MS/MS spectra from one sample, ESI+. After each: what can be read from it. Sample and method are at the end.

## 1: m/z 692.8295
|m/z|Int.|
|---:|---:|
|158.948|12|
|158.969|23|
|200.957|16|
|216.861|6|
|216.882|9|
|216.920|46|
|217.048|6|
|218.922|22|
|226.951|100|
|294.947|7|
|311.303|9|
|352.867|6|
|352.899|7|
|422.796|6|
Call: Likely inorganic or metal-containing ion. Retention time: 9.8 min.

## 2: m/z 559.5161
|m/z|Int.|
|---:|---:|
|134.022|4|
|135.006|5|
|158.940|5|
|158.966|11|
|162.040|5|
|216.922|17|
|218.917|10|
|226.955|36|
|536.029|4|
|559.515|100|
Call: Likely inorganic or metal-containing ion. Retention time: 9.8 min.

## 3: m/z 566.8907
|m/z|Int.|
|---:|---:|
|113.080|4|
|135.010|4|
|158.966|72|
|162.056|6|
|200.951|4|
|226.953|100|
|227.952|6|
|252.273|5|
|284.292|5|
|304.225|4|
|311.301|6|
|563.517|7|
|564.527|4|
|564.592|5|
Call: Likely inorganic or metal-containing ion. Retention time: 9.6 min.

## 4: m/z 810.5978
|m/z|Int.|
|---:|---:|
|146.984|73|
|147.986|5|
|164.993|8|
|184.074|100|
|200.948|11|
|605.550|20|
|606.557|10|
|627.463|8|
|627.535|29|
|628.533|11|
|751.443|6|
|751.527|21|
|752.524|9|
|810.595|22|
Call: Probably PC 38:4, C46H84NO8P, as [M+H]+. This scan alone may not settle the call. Retention time: 9.0 min.
Assigned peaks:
  810.595 C46H85NO8P+ (precursor)
  752.524 C42H75NO8P+ (loss of C4H10)
  751.527 C43H76O8P+ (loss of C3H9N)
  628.533 C40H70NO4+ (loss of C6H15O4P)
  627.535 C41H71O4+ (loss of C5H14NO4P)
  606.557 C35H77NO4P+
  605.550 C39H73O4+
  184.074 C5H15NO4P+
  146.984 C4H4O4P+

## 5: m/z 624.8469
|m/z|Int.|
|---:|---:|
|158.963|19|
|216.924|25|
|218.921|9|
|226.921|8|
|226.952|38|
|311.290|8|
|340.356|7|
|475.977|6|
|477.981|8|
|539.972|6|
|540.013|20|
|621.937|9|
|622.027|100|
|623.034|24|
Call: Likely inorganic or metal-containing ion. This scan alone may not settle the call. Retention time: 9.6 min.

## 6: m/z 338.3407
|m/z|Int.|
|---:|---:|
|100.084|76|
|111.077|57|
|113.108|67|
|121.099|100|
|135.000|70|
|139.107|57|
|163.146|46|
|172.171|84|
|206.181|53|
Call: Tentative composition C22H44NO+. This scan alone may not settle the call. Much of the strong signal is not assigned to this ion. Retention time: 8.8 min.

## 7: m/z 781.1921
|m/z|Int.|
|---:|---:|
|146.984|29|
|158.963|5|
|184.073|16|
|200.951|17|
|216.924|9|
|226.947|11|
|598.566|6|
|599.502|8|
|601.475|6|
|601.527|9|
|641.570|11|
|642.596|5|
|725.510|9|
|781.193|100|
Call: Likely siloxane background ion. This scan alone may not settle the call. Retention time: 9.0 min.

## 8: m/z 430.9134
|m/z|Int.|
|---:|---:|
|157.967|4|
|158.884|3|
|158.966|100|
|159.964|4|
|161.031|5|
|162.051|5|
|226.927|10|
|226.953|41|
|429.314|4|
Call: Likely inorganic or metal-containing ion. Retention time: 9.9 min.

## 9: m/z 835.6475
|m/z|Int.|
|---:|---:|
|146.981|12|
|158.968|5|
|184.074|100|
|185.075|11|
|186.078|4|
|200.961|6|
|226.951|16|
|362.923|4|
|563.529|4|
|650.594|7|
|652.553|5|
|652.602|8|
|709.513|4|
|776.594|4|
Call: A weak lead: PS O-39:1, C45H88NO9P, [M+NH4]+. Retention time: 8.8 min.
Assigned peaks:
  652.553 C39H74NO6+ (loss of C6H18NO3P)
  650.594 C44H76NO2+ (loss of CH16NO7P)
  184.074 C5H15NO4P+
  158.968 CH4O7P+

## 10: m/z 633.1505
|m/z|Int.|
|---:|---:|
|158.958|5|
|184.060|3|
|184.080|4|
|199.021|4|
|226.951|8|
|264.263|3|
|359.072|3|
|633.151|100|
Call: Likely siloxane background ion. This scan alone may not settle the call. Retention time: 8.1 min.

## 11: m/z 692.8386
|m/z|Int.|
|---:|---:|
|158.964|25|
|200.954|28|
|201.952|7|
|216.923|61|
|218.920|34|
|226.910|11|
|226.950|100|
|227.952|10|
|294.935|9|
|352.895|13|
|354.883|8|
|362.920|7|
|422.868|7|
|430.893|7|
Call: Likely inorganic or metal-containing ion. Retention time: 9.8 min.

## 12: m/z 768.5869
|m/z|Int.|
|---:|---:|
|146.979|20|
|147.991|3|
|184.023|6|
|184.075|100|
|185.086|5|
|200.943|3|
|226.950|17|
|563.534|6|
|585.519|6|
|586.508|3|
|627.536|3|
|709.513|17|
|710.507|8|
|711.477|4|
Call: Probably PC O-36:4, C44H82NO7P, as [M+H]+. Retention time: 8.6 min.

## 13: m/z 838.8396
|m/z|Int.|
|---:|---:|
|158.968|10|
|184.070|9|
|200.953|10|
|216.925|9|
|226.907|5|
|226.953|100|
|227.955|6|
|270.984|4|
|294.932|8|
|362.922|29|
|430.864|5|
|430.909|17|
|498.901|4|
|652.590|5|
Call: Likely salt cluster ion: C12H8O20F6Na11+. Retention time: 9.7 min.

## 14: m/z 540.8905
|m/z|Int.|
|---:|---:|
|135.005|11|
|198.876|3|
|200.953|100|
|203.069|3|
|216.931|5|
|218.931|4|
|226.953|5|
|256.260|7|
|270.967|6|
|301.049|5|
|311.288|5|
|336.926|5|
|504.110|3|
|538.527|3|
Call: Likely inorganic or metal-containing ion. Retention time: 9.3 min.

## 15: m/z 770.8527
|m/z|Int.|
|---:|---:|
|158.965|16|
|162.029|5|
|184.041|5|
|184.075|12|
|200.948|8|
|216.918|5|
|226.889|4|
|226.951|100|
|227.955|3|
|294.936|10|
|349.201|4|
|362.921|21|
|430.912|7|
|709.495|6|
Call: Likely salt cluster ion: C11H7O18F6Na10+. This scan alone may not settle the call. Retention time: 9.6 min.

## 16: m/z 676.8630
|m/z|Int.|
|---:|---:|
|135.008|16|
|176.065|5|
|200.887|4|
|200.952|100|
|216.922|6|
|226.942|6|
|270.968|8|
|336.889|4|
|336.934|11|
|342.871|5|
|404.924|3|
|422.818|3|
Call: Likely inorganic or metal-containing ion. Retention time: 9.2 min.

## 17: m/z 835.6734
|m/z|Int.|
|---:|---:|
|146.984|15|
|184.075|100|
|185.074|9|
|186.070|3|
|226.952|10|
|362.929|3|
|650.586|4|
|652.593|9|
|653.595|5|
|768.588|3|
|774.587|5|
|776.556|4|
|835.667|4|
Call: Tentative composition C49H92N2O6P+. This scan alone may not settle the call. Retention time: 8.7 min.
Assigned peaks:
  835.667 C49H92N2O6P+ (precursor)
  146.984 C4H4O4P+

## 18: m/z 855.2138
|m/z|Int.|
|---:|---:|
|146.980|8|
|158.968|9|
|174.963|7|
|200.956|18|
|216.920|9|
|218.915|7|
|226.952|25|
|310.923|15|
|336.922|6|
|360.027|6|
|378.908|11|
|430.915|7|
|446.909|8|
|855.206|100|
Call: Tentative composition C42H40NaO18+. This scan alone may not settle the call. Retention time: 9.3 min.

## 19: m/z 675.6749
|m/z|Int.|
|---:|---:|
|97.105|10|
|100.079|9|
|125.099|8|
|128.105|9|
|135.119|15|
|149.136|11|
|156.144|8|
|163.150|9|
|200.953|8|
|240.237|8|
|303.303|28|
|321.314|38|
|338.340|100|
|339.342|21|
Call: Tentative composition C44H87N2O2+. Another ion of the same compound would help confirm this. Retention time: 8.3 min.

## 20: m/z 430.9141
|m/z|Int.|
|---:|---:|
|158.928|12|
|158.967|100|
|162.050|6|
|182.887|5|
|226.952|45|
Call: Likely inorganic or metal-containing ion. This scan alone may not settle the call. Retention time: 9.3 min.

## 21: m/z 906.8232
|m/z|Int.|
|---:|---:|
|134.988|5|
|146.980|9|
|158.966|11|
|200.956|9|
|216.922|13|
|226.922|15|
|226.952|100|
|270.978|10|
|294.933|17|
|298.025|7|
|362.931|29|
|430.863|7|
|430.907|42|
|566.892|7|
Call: Likely salt cluster ion: C13H13O26Na14+. This scan alone may not settle the call. Retention time: 9.8 min.

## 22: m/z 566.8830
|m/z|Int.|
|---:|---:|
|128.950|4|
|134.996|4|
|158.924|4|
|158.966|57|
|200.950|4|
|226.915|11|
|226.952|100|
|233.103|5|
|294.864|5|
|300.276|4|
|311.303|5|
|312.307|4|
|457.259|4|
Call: Likely salt cluster ion: C8H8O16Na9+. Retention time: 9.3 min.

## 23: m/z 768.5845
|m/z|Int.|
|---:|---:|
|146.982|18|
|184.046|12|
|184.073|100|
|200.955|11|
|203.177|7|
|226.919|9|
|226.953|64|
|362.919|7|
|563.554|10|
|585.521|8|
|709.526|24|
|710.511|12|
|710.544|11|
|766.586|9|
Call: Tentative composition C44H83NO7P+. Retention time: 8.9 min.

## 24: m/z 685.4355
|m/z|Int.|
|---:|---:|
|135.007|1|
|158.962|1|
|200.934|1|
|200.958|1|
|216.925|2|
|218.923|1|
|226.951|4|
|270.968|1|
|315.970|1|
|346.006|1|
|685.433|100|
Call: The ion is C42H63NaO4P+. Another ion of the same compound would help confirm this. Retention time: 9.8 min.

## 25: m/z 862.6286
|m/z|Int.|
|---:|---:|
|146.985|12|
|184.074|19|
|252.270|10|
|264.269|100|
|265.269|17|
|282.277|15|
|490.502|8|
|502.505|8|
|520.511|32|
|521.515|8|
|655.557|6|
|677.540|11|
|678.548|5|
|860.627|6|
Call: A weak lead: Hex2Cer 34:1;O2, C46H87NO13, [M+H]+. Retention time: 8.4 min.
Assigned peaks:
  655.557 C39H75O7+
  520.511 C34H66NO2+
  490.502 C33H64NO+
  264.269 C18H34N+
  252.270 C17H34N+

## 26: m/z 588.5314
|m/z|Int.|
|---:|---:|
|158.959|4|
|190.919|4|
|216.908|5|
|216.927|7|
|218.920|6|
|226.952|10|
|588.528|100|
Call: Likely inorganic or metal-containing ion. Retention time: 9.9 min.

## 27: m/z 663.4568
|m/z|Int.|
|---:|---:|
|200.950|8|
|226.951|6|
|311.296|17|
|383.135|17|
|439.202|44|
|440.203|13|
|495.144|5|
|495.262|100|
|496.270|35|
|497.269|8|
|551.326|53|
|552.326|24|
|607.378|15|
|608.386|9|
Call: The ion is C42H64O4P+. This scan alone may not settle the call. Retention time: 9.8 min.

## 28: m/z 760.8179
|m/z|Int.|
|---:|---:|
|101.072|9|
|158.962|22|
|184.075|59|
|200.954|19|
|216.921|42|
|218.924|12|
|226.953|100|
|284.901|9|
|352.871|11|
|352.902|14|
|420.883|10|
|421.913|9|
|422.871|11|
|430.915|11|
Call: Likely salt cluster ion: C10H10O20ClNa12+. Retention time: 9.9 min.

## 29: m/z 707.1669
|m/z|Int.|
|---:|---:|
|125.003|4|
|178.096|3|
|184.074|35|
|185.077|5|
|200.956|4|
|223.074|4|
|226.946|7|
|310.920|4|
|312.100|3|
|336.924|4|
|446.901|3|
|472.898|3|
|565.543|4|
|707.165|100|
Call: Likely siloxane background ion. This scan alone may not settle the call. Retention time: 8.6 min.

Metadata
Source given for the study: animalia
Mass spectrometer: maXis
Preparation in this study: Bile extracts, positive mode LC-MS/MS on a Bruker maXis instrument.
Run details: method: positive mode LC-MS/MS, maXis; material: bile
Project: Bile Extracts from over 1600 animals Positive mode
